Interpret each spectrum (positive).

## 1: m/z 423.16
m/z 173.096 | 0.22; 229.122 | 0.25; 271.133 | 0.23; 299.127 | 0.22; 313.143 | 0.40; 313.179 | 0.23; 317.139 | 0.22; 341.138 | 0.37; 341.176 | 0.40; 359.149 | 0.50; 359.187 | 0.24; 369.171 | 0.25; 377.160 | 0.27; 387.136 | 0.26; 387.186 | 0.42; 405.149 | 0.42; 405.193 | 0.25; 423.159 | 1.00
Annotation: Likely calcium adduct ion: CaC16H33NO7S+. RT = 5.5 min

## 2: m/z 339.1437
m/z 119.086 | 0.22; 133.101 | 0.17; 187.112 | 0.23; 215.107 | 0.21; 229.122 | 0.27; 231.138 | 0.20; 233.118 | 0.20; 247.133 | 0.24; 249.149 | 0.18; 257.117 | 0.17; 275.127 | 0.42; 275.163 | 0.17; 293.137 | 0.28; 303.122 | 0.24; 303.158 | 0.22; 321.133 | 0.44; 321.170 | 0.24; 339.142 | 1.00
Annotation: By mass alone: 133.101 C10H13+, 119.086 C9H11+. No formula scored well. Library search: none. RT = 5.6 min

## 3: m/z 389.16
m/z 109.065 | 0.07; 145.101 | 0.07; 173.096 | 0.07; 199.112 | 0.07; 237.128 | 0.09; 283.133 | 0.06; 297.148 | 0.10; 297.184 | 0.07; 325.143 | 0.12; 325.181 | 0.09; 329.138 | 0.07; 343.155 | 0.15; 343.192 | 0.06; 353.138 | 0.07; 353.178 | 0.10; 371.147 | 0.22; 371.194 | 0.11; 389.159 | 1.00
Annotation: By mass alone: 109.065 C7H9O+. No formula scored well. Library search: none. RT = 5.6 min

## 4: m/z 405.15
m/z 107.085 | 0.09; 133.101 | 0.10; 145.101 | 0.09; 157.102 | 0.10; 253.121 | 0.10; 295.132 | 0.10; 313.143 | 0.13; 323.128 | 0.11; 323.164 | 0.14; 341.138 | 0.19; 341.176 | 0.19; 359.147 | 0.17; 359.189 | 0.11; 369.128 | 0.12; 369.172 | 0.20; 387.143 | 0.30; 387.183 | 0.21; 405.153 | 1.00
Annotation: Likely metal adduct ion. RT = 5.6 min

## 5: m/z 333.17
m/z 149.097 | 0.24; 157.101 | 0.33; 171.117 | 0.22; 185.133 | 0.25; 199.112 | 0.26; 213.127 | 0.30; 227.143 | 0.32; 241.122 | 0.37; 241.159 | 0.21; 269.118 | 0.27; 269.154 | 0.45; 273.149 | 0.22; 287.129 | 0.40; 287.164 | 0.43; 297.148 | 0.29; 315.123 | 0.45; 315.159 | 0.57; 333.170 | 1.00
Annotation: By mass alone: 171.117 C13H15+. No formula scored well. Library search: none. RT = 5.7 min

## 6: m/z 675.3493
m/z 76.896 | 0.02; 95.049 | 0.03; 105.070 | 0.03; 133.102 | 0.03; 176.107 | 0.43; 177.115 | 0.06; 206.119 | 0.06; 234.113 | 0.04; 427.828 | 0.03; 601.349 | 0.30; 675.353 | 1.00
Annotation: By mass alone: 133.102 C10H13+, 105.070 C8H9+, 95.049 C6H7O+. No formula scored well. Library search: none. RT = 5.7 min

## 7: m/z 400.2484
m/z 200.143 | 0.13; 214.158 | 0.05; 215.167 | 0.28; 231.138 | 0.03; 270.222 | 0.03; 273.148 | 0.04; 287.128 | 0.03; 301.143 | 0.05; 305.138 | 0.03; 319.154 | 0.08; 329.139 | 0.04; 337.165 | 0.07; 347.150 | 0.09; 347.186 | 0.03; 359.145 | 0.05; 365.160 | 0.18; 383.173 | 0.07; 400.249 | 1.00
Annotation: No formula scored well. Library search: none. RT = 5.7 min

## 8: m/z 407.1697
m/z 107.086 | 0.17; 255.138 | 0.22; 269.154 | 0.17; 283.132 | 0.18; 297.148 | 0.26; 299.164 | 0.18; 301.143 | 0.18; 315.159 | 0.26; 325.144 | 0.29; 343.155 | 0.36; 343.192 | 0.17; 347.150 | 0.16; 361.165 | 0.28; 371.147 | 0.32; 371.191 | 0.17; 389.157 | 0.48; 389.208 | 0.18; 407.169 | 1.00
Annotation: By mass alone: 107.086 C8H11+. No formula scored well. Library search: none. RT = 5.7 min

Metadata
Source given for the study: environmental samples
MS platform: Q Exactive
Preparation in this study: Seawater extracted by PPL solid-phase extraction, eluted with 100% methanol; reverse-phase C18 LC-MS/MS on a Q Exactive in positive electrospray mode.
This injection: method: C18 reverse phase, positive ESI, Q Exactive; material: seawater dissolved organic matter; extract: PPL solid-phase extraction, methanol elution
Data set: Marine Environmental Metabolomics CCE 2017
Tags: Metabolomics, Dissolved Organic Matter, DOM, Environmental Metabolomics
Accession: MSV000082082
